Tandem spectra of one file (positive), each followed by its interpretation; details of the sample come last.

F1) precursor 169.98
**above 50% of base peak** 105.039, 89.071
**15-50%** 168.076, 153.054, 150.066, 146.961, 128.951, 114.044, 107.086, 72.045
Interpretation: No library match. No formula scored well. RT = 9.2 min

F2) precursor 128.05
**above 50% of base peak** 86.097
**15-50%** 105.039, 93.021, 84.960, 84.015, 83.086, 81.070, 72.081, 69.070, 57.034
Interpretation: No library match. No formula scored well. RT = 9.2 min

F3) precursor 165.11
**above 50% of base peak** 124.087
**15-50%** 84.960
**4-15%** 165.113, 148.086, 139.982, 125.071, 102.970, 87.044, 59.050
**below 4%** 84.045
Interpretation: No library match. No formula scored well. RT = 9.2 min

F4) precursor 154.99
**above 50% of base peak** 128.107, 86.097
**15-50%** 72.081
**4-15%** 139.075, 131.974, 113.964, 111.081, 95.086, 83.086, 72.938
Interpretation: Reads as iron adduct ion (FeC4H7N2O+). A better scan would help confirm this. RT = 9.2 min

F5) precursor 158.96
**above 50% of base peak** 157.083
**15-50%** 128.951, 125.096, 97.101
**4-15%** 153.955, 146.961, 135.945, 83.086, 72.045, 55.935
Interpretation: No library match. No formula scored well. RT = 9.2 min

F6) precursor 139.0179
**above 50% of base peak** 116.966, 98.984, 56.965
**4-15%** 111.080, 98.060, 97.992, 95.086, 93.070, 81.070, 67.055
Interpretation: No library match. No formula scored well. RT = 9.2 min

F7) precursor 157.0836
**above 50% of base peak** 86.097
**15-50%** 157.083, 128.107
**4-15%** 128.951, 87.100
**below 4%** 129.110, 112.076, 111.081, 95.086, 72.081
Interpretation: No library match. No formula scored well. RT = 9.2 min

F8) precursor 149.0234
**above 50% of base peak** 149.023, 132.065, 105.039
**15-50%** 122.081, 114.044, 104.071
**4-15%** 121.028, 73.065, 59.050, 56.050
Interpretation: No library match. No formula scored well. RT = 9.3 min

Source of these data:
Organism or sample type: Nostoc punctiforme
MS platform: Q Exactive
Preparation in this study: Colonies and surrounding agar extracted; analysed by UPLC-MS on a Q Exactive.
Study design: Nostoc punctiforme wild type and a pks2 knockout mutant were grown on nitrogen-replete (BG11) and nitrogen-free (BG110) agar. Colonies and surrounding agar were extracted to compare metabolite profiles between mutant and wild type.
Medium: BG11 agar (with nitrogen)
Strain: ATCC 29133 (PCC 73102)
Extract: colony and surrounding agar
Genotype: pks2 knockout
Project: Nostoc punctiforme ATCC 29133
